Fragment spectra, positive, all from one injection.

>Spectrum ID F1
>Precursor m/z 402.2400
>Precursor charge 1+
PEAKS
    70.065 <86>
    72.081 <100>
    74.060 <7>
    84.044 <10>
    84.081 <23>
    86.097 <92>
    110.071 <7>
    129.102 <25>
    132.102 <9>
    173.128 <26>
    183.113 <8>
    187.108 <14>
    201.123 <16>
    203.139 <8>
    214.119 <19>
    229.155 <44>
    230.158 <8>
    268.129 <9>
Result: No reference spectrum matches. No formula scored well. Low-mass fragments fit 110.071 C5H8N3+, 86.097 C5H12N+, 84.081 C5H10N+, 84.044 C4H6NO+, 74.060 C3H8NO+, 72.081 C4H10N+, 70.065 C4H8N+. Possible markers: 86.097 (leucine or isoleucine immonium), 84.081 (lysine or pipecolate immonium), 70.065 (proline immonium). RT 1.6 min.

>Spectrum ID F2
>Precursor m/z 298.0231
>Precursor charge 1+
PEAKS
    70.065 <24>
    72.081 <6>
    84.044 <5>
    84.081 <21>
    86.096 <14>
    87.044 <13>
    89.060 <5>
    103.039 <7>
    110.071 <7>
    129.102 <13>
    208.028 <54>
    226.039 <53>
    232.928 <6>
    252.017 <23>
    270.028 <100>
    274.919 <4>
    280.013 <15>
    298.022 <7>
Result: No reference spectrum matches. Formula candidates: C8H12NO9S+, score 0.41. Precursor loses H2O to 280.013, CO to 270.028, CH2O2 to 252.017. Low-mass fragments fit 103.039 C4H7O3+, 87.044 C4H7O2+, 86.096 C5H12N+, 84.081 C5H10N+, 84.044 C4H6NO+, 72.081 C4H10N+, 70.065 C4H8N+. Possible markers: 84.081 (lysine or pipecolate immonium), 70.065 (proline immonium). RT 1.6 min.

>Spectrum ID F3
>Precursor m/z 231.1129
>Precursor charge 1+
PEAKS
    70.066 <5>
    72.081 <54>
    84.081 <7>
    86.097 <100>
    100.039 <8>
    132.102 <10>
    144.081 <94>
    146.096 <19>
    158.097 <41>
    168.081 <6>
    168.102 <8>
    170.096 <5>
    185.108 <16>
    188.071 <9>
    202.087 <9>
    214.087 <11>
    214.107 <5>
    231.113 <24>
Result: Likely formula C13H14N2O2 ([M+H]+, ion C13H15N2O2+). RT 1.6 min.
Peak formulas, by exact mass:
  m/z 70.066 C4H8N+ (loss of C9H7NO2)
  m/z 72.081 C4H10N+ (loss of C9H5NO2)
  m/z 84.081 C5H10N+ (loss of C8H5NO2)
  m/z 100.039 C4H6NO2+ (loss of C9H9N)
  m/z 144.081 C10H10N+ (loss of C3H5NO2)
  m/z 146.096 C10H12N+ (loss of C3H3NO2)
  m/z 158.097 C11H12N+ (loss of C2H3NO2)
  m/z 168.081 C12H10N+ (loss of CH5NO2)
  m/z 170.096 C12H12N+ (loss of CH3NO2)
  m/z 185.108 C12H13N2+ (loss of CH2O2)
  m/z 188.071 C11H10NO2+ (loss of C2H5N)
  m/z 202.087 C12H12NO2+ (loss of CH3N)
  m/z 214.087 C13H12NO2+ (loss of NH3)
  m/z 231.113 C13H15N2O2+ precursor
Possible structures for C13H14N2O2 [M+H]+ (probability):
  CN1Cc2[nH]c3ccccc3c2CC1C(=O)O (0.15)
  Cc1cccc2c3c([nH]c12)CNC(C(=O)O)C3 (0.06)
  Cc1ccc2[nH]c3c(c2c1)CC(C(=O)O)NC3 (0.05)
  none of these (0.74)

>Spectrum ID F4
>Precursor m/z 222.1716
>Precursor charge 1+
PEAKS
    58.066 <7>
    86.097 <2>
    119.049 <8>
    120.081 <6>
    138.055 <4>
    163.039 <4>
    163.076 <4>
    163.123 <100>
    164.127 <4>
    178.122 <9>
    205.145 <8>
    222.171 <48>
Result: Likely formula C11H19N5 ([M+H]+, ion C11H20N5+). RT 1.6 min.
Peak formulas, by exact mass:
  m/z 58.066 C3H8N+ (loss of C8H12N4)
  m/z 120.081 C8H10N+ (loss of C3H10N4)
  m/z 163.123 C10H15N2+ (loss of CH5N3)
  m/z 205.145 C11H17N4+ (loss of NH3)
  m/z 222.171 C11H20N5+ precursor

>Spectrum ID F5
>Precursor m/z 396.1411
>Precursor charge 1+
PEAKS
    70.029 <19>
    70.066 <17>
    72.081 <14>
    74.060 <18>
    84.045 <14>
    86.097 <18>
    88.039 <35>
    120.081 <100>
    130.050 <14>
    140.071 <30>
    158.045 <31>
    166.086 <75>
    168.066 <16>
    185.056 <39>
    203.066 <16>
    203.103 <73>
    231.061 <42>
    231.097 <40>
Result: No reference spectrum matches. Formula candidates: C17H22N3O8+, score 0.13. Low-mass fragments fit 168.066 C8H10NO3+, 140.071 C7H10NO2+, 130.050 C5H8NO3+, 120.081 C8H10N+, 88.039 C3H6NO2+, 86.097 C5H12N+, 84.045 C4H6NO+, 74.060 C3H8NO+, 72.081 C4H10N+, 70.066 C4H8N+, 70.029 C3H4NO+. Possible markers: 120.081 (phenylalanine immonium), 86.097 (leucine or isoleucine immonium), 70.066 (proline immonium). RT 1.6 min.

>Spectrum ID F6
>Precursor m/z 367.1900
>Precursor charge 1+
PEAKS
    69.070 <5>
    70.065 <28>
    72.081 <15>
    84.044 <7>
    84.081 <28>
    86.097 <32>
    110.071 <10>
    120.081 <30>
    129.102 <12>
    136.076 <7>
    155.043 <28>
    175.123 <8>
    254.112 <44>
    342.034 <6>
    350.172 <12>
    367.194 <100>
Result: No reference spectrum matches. No formula scored well. Low-mass fragments fit 136.076 C8H10NO+, 129.102 C6H13N2O+, 120.081 C8H10N+, 110.071 C5H8N3+, 86.097 C5H12N+, 84.081 C5H10N+, 84.044 C4H6NO+, 72.081 C4H10N+, 70.065 C4H8N+, 69.070 C5H9+. Possible markers: 136.076 (tyrosine immonium), 120.081 (phenylalanine immonium), 110.071 (histidine immonium). RT 1.7 min.

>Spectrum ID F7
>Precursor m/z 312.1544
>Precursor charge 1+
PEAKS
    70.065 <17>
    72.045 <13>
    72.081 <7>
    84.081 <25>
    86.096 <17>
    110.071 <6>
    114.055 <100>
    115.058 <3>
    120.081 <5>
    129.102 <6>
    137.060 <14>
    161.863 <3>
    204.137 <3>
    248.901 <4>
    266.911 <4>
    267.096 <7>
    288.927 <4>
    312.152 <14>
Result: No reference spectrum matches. No formula scored well. Low-mass fragments fit 120.081 C8H10N+, 114.055 C5H8NO2+, 110.071 C5H8N3+, 86.096 C5H12N+, 84.081 C5H10N+, 72.081 C4H10N+, 72.045 C3H6NO+, 70.065 C4H8N+. Possible markers: 86.096 (leucine or isoleucine immonium), 84.081 (lysine or pipecolate immonium), 70.065 (proline immonium). RT 1.8 min.

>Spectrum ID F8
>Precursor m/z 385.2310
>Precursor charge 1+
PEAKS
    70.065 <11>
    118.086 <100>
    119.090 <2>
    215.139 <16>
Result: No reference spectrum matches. Formula candidates: C17H34N2NaO6+, score 0.17. Low-mass fragments fit 118.086 C5H12NO2+, 70.065 C4H8N+. RT 1.8 min.

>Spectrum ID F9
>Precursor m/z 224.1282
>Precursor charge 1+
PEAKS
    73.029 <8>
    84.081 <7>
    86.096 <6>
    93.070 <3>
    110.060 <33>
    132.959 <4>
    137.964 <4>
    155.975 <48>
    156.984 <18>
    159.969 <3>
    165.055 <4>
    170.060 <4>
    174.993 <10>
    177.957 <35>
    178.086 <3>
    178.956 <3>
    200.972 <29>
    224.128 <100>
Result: Best ion formula, uncertain: C12H18NO3+. The call may need more than this one scan. RT 1.8 min.

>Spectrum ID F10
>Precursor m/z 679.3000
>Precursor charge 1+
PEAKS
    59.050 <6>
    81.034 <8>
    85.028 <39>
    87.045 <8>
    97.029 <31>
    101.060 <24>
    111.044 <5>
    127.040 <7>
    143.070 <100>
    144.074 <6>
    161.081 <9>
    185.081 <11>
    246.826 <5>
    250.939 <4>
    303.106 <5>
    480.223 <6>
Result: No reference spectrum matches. No formula scored well. Low-mass fragments fit 143.070 C7H11O3+, 127.040 C6H7O3+, 97.029 C5H5O2+, 87.045 C4H7O2+, 85.028 C4H5O2+, 81.034 C5H5O+, 59.050 C3H7O+. RT 1.8 min.

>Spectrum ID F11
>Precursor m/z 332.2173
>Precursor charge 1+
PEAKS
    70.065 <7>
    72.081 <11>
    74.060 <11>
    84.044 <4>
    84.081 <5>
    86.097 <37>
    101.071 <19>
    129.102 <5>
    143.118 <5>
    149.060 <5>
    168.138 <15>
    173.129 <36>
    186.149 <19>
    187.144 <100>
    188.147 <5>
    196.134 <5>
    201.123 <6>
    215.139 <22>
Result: Likely formula C15H29N3O5 ([M+H]+, ion C15H30N3O5+). RT 1.9 min.
Peak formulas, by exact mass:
  m/z 70.065 C4H8N+
  m/z 72.081 C4H10N+
  m/z 74.060 C3H8NO+
  m/z 84.044 C4H6NO+
  m/z 84.081 C5H10N+
  m/z 86.097 C5H12N+
  m/z 101.071 C4H9N2O+
  m/z 129.102 C6H13N2O+
  m/z 143.118 C7H15N2O+ (loss of C8H15NO4)
  m/z 149.060 C9H9O2+ (loss of C6H21N3O3)
  m/z 168.138 C10H18NO+ (loss of C5H12N2O4)
  m/z 173.129 C8H17N2O2+ (loss of C7H13NO3)
  m/z 186.149 C10H20NO2+ (loss of C5H10N2O3)
  m/z 187.144 C9H19N2O2+ (loss of C6H11NO3)
  m/z 196.134 C11H18NO2+ (loss of C4H12N2O3)
  m/z 201.123 C9H17N2O3+ (loss of C6H13NO2)
  m/z 215.139 C10H19N2O3+ (loss of C5H11NO2)
Possible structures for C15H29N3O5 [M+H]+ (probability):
  Thr-Val-Leu, CC(C)CC(NC(=O)C(NC(=O)C(N)C(C)O)C(C)C)C(=O)O (0.20)
  Thr-Val-Ile, CCC(C)C(NC(=O)C(NC(=O)C(N)C(C)O)C(C)C)C(=O)O (0.14)
  none of these (0.66)

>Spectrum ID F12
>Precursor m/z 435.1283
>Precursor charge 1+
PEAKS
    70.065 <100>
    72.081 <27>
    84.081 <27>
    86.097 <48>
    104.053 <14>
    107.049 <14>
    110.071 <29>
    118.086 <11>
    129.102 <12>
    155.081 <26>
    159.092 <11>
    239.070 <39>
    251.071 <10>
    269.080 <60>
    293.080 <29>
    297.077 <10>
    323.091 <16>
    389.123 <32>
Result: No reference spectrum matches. No formula scored well. Precursor loses CH2O2 to 389.123. Low-mass fragments fit 159.092 C10H11N2+, 118.086 C5H12NO2+, 110.071 C5H8N3+, 107.049 C7H7O+, 86.097 C5H12N+, 84.081 C5H10N+, 72.081 C4H10N+, 70.065 C4H8N+. Possible markers: 110.071 (histidine immonium), 86.097 (leucine or isoleucine immonium), 84.081 (lysine or pipecolate immonium). RT 1.9 min.

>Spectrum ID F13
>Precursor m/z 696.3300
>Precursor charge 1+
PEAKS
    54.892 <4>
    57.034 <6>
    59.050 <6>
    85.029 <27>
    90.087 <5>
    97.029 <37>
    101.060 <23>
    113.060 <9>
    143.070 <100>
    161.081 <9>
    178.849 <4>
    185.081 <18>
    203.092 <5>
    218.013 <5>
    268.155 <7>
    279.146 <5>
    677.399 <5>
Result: Best ion formula, uncertain: C27H54NO19+. RT 1.9 min.
Peak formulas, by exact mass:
  m/z 57.034 C3H5O+
  m/z 59.050 C3H7O+
  m/z 85.029 C4H5O2+
  m/z 97.029 C5H5O2+
  m/z 101.060 C5H9O2+
  m/z 113.060 C6H9O2+
  m/z 143.070 C7H11O3+
  m/z 161.081 C7H13O4+
  m/z 185.081 C9H13O4+
  m/z 203.092 C9H15O5+
  m/z 268.155 C14H22NO4+

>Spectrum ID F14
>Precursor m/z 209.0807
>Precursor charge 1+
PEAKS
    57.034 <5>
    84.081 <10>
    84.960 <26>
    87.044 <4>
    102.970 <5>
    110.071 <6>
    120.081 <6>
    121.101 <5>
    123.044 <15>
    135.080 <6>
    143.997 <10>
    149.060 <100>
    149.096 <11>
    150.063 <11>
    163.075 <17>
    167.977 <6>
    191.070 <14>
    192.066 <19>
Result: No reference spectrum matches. No formula scored well. Precursor loses H2O to 191.070, CH2O2 to 163.075, C2H4O2 to 149.060. Low-mass fragments fit 123.044 C7H7O2+, 121.101 C9H13+, 57.034 C3H5O+. RT 1.9 min.

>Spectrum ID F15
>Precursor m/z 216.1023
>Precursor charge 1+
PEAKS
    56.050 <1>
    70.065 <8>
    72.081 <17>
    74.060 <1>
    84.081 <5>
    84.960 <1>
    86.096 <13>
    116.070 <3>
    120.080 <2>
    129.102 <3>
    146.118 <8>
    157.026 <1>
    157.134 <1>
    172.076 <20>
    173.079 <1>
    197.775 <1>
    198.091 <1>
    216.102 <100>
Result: Best ion formula, uncertain: C13H14NO2+. RT 1.9 min.

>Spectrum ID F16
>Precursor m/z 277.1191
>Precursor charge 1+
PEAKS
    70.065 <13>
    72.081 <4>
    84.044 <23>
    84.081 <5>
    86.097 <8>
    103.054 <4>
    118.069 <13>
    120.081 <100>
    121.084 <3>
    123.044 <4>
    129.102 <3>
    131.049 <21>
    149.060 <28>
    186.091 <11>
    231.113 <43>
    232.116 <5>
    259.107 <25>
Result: [M+H]+ of C14H16N2O4; a weak lead is 3-(5-benzyl-3,6-dioxopiperazin-2-yl)propanoic acid, O=C(O)CCC1NC(=O)C(Cc2ccccc2)NC1=O or something close to it. Class: Carboxylic acids and derivatives. RT 1.9 min.
Peak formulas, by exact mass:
  m/z 70.065 C4H8N+
  m/z 84.044 C4H6NO+ (loss of C10H11NO3)
  m/z 84.081 C5H10N+ (loss of C9H7NO4)
  m/z 86.097 C5H12N+ (loss of C9H5NO4)
  m/z 120.081 C8H10N+ (loss of C6H7NO4)
  m/z 123.044 C7H7O2+ (loss of C7H10N2O2)
  m/z 131.049 C9H7O+ (loss of C5H10N2O3)
  m/z 149.060 C9H9O2+ (loss of C5H8N2O2)
  m/z 186.091 C12H12NO+ (loss of C2H5NO3)
  m/z 231.113 C13H15N2O2+ (loss of CH2O2)
  m/z 259.107 C14H15N2O3+ (loss of H2O)
Possible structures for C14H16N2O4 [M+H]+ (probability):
  3-(5-benzyl-3,6-dioxopiperazin-2-yl)propanoic acid, O=C(O)CCC1NC(=O)C(Cc2ccccc2)NC1=O (0.65)
  none of these (0.35)

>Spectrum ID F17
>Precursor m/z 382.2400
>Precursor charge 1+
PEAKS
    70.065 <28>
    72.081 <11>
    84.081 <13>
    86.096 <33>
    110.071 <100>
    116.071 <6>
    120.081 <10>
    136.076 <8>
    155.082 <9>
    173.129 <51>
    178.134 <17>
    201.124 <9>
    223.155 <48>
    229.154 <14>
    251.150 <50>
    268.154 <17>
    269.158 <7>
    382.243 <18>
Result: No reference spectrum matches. No formula scored well. Low-mass fragments fit 155.082 C7H11N2O2+, 136.076 C8H10NO+, 120.081 C8H10N+, 116.071 C5H10NO2+, 110.071 C5H8N3+, 86.096 C5H12N+, 84.081 C5H10N+, 72.081 C4H10N+, 70.065 C4H8N+. Possible markers: 110.071 (histidine immonium), 86.096 (leucine or isoleucine immonium), 70.065 (proline immonium). RT 1.9 min.

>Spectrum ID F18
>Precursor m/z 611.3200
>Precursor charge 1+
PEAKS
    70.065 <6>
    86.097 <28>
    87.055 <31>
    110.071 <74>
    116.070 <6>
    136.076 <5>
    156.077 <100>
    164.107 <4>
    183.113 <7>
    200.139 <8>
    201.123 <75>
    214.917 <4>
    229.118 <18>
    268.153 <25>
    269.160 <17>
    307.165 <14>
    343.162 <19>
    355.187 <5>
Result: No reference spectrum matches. No formula scored well. Low-mass fragments fit 156.077 C6H10N3O2+, 116.070 C5H10NO2+, 110.071 C5H8N3+, 87.055 C3H7N2O+, 86.097 C5H12N+, 70.065 C4H8N+. Possible markers: 110.071 (histidine immonium), 86.097 (leucine or isoleucine immonium). RT 2.0 min.

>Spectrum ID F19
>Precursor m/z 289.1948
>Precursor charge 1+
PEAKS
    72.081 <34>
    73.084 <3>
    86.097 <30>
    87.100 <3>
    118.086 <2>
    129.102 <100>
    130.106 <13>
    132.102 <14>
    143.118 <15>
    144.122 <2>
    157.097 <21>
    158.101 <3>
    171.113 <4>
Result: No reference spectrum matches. Formula candidates: C14H29N2O2S+, score 0.63. If right, neutral C14H28N2O2S, [M+H]+. Under C14H29N2O2S+: fragment formulas: 157.097 C7H13N2O2+, 143.118 C7H15N2O+, 132.102 C6H14NO2+, 129.102 C6H13N2O+, 86.097 C5H12N+, 72.081 C4H10N+. RT 2.0 min.

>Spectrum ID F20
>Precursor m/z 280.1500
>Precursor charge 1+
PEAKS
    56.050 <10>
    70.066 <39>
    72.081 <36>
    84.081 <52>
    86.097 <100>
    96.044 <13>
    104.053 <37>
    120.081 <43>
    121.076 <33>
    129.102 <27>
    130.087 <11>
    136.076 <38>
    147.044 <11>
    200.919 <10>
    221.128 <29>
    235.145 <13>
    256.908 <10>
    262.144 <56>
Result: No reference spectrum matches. No formula scored well. Low-mass fragments fit 130.087 C6H12NO2+, 96.044 C5H6NO+, 86.097 C5H12N+, 84.081 C5H10N+, 72.081 C4H10N+, 70.066 C4H8N+, 56.050 C3H6N+. Possible markers: 86.097 (leucine or isoleucine immonium), 84.081 (lysine or pipecolate immonium), 70.066 (proline immonium). RT 2.0 min.

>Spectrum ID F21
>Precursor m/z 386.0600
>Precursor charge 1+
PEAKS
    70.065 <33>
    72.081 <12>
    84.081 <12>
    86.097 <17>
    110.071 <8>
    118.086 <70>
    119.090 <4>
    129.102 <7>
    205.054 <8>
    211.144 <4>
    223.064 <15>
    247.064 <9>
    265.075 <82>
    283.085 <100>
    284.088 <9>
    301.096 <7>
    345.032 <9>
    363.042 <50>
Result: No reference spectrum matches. No formula scored well. Low-mass fragments fit 129.102 C6H13N2O+, 118.086 C5H12NO2+, 110.071 C5H8N3+, 86.097 C5H12N+, 84.081 C5H10N+, 72.081 C4H10N+, 70.065 C4H8N+. Possible markers: 86.097 (leucine or isoleucine immonium), 70.065 (proline immonium). RT 2.0 min.

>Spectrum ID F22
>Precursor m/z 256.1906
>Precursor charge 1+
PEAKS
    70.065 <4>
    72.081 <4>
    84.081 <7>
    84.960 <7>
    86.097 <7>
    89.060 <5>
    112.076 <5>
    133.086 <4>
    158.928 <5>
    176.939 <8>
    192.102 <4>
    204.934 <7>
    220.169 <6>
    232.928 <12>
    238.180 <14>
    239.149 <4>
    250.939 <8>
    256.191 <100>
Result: Likely formula C14H25NO3 ([M+H]+, ion C14H26NO3+). RT 2.0 min.

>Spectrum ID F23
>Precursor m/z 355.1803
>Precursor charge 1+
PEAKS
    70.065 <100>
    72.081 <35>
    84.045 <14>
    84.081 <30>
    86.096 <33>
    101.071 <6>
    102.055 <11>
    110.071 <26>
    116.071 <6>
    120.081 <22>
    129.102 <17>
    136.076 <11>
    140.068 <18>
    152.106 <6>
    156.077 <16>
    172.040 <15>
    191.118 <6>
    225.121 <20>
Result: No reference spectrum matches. Formula candidates: C16H27N4O3S+, score 0.09. Low-mass fragments fit 136.076 C8H10NO+, 129.102 C6H13N2O+, 120.081 C8H10N+, 116.071 C5H10NO2+, 110.071 C5H8N3+, 102.055 C4H8NO2+, 101.071 C4H9N2O+, 86.096 C5H12N+, 84.081 C5H10N+, 84.045 C4H6NO+, 72.081 C4H10N+, 70.065 C4H8N+. Possible markers: 120.081 (phenylalanine immonium), 110.071 (histidine immonium), 86.096 (leucine or isoleucine immonium). RT 2.1 min.

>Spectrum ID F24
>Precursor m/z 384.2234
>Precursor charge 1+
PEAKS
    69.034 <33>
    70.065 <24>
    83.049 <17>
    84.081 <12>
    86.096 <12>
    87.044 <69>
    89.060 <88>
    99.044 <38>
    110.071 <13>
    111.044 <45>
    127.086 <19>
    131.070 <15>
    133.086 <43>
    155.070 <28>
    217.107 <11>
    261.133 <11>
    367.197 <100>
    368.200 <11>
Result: Best ion formula, uncertain: C16H34NO9+. RT 2.1 min.
Peak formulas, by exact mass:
  m/z 69.034 C4H5O+
  m/z 83.049 C5H7O+
  m/z 87.044 C4H7O2+
  m/z 89.060 C4H9O2+
  m/z 99.044 C5H7O2+
  m/z 111.044 C6H7O2+
  m/z 131.070 C6H11O3+
  m/z 133.086 C6H13O3+
  m/z 155.070 C8H11O3+
  m/z 367.197 C16H31O9+ (loss of NH3)

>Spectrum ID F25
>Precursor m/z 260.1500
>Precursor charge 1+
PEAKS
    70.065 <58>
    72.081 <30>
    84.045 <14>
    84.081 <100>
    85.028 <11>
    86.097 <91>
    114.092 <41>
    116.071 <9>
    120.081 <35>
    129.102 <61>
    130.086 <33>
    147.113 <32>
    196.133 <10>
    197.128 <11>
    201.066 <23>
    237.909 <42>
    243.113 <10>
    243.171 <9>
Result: Likely formula C12H21NO5 ([M+H]+, ion C12H22NO5+). Class: Carboxylic acids and derivatives. RT 2.1 min.
Peak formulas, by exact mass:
  m/z 70.065 C4H8N+ (loss of C8H14O5)
  m/z 72.081 C4H10N+ (loss of C8H12O5)
  m/z 84.045 C4H6NO+ (loss of C8H16O4)
  m/z 84.081 C5H10N+ (loss of C7H12O5)
  m/z 85.028 C4H5O2+ (loss of C8H17NO3)
  m/z 86.097 C5H12N+ (loss of C7H10O5)
  m/z 114.092 C6H12NO+ (loss of C6H10O4)
  m/z 116.071 C5H10NO2+ (loss of C7H12O3)
  m/z 120.081 C8H10N+ (loss of C4H12O5)
  m/z 130.086 C6H12NO2+ (loss of C6H10O3)
  m/z 196.133 C11H18NO2+ (loss of CH2O2 + H2O)

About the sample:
Sample origin: Homo sapiens
Instrument: Q Exactive
Preparation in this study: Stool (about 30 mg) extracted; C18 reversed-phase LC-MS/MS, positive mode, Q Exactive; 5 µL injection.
Sample: material: feces; method: C18 reversed-phase, positive mode, Q Exactive; clinical group: inflammatory bowel disease
Dataset: SEED - Hyperbaric
